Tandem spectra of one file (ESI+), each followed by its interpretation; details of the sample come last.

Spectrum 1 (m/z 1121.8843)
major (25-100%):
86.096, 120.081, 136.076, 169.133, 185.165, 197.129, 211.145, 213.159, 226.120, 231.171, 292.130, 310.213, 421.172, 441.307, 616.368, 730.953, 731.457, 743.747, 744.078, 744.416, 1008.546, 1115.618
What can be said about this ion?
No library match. No confident formula. By mass alone: 169.133 C9H17N2O+, 136.076 C8H10NO+, 120.081 C8H10N+, 86.096 C5H12N+. Elutes at 5.2 min.

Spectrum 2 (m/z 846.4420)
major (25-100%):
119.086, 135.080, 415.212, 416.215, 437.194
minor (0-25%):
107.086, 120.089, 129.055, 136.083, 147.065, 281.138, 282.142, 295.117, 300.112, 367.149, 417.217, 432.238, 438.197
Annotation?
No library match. No confident formula. By mass alone: 135.080 C9H11O+, 119.086 C9H11+. Elutes at 6.3 min.

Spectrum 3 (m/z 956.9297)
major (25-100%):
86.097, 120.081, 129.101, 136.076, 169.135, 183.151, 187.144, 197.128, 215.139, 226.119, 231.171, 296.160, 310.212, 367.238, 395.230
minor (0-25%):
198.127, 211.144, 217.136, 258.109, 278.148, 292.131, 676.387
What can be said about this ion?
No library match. No confident formula. By mass alone: 136.076 C8H10NO+, 120.081 C8H10N+, 86.097 C5H12N+. Elutes at 5.4 min.

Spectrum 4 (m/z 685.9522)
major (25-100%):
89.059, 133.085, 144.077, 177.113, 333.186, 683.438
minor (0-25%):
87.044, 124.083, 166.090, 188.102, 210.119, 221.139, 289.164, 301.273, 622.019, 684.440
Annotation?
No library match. No confident formula. By mass alone: 144.077 C5H10N3O2+, 89.059 C4H9O2+, 87.044 C4H7O2+. Elutes at 7.6 min.

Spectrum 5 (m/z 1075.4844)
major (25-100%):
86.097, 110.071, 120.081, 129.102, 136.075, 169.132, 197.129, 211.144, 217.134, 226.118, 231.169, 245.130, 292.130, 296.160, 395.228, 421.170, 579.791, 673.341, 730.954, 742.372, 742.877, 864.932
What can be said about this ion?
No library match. No confident formula. By mass alone: 120.081 C8H10N+, 86.097 C5H12N+. Elutes at 5.3 min.

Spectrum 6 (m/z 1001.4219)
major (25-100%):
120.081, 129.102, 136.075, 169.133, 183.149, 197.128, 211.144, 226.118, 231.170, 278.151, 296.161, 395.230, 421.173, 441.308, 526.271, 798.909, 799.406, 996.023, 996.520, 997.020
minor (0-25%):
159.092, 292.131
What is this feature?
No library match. No confident formula. By mass alone: 159.092 C10H11N2+, 120.081 C8H10N+. Elutes at 5.2 min.

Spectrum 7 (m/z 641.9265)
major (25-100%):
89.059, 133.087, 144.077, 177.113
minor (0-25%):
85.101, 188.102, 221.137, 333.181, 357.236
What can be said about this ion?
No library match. No confident formula. By mass alone: 144.077 C5H10N3O2+, 133.087 C6H13O3+, 89.059 C4H9O2+, 85.101 C6H13+. Elutes at 7.6 min.

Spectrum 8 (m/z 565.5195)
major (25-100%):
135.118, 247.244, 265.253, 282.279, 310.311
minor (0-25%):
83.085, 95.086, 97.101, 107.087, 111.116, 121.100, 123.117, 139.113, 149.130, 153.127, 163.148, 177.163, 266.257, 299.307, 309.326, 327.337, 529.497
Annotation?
Ion formula C36H69O4+; adduct and structure open. A better scan would help confirm this. Elutes at 9.0 min.

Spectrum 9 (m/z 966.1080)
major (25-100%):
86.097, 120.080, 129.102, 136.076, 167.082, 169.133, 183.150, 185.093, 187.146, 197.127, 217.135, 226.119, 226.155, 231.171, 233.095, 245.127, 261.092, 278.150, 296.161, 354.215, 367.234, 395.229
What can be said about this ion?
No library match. No confident formula. By mass alone: 169.133 C9H17N2O+, 136.076 C8H10NO+, 120.080 C8H10N+, 86.097 C5H12N+. Elutes at 5.4 min.

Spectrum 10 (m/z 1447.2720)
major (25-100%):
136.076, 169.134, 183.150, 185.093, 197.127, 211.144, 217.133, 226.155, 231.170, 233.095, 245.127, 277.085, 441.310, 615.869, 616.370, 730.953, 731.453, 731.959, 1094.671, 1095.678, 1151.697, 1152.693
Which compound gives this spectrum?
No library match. No confident formula. By mass alone: 169.134 C9H17N2O+, 136.076 C8H10NO+. Elutes at 5.3 min.

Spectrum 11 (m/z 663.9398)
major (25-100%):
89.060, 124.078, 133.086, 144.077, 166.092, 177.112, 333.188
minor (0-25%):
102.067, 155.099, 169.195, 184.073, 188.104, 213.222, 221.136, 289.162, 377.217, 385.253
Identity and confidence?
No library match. No confident formula. By mass alone: 169.195 C12H25+, 144.077 C5H10N3O2+, 133.086 C6H13O3+, 102.067 C3H8N3O+, 89.060 C4H9O2+. Elutes at 7.6 min.

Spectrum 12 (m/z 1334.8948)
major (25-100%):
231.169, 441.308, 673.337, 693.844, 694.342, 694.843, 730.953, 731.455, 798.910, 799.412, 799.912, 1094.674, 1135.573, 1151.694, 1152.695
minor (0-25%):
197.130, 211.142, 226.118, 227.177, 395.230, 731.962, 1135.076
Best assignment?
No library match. No confident formula. Elutes at 5.2 min.

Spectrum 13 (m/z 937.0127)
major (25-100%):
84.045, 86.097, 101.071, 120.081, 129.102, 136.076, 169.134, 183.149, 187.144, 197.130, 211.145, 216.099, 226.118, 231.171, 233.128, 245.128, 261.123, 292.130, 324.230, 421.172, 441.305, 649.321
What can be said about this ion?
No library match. No confident formula. By mass alone: 169.134 C9H17N2O+, 136.076 C8H10NO+, 120.081 C8H10N+, 101.071 C4H9N2O+. Elutes at 5.3 min.

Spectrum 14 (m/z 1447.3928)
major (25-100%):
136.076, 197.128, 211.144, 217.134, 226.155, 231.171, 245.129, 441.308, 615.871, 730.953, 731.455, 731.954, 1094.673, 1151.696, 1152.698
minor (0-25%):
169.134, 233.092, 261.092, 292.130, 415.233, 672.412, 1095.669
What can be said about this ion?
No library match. No confident formula. By mass alone: 169.134 C9H17N2O+, 136.076 C8H10NO+. Elutes at 5.3 min.

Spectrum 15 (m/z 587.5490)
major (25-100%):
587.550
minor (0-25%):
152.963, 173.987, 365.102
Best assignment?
Reads as inorganic or metal-containing ion. A better scan would help confirm this. Elutes at 13.0 min.

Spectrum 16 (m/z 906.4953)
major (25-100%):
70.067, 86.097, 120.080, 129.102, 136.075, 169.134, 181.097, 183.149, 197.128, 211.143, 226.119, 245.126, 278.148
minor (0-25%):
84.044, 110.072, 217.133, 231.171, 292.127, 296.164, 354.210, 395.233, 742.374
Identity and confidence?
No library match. No confident formula. By mass alone: 169.134 C9H17N2O+, 120.080 C8H10N+, 110.072 C5H8N3+, 86.097 C5H12N+, 84.044 C4H6NO+. Elutes at 5.3 min.

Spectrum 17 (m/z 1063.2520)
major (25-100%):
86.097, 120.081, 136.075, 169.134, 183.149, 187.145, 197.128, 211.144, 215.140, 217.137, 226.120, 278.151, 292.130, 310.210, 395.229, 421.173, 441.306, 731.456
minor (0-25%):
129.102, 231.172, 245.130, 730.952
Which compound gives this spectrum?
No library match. No confident formula. By mass alone: 169.134 C9H17N2O+, 120.081 C8H10N+, 86.097 C5H12N+. Elutes at 5.4 min.

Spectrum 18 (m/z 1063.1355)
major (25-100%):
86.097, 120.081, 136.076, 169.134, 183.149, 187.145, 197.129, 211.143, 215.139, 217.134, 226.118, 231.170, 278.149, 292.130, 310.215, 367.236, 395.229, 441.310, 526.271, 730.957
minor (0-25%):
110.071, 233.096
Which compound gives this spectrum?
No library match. No confident formula. By mass alone: 169.134 C9H17N2O+, 136.076 C8H10NO+, 120.081 C8H10N+, 110.071 C5H8N3+, 86.097 C5H12N+. Elutes at 5.4 min.

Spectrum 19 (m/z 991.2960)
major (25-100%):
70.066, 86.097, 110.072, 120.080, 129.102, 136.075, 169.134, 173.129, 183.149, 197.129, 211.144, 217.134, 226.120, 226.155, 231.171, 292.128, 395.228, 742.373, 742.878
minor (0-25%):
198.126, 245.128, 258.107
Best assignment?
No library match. No confident formula. By mass alone: 173.129 C8H17N2O2+, 169.134 C9H17N2O+, 120.080 C8H10N+, 110.072 C5H8N3+, 86.097 C5H12N+. Elutes at 5.2 min.

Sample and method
Source given for the study: food metagenome
Instrument: maXis
Sample: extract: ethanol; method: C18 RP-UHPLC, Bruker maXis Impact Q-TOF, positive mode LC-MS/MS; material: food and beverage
Data set: Global Foodomics dataset 3500
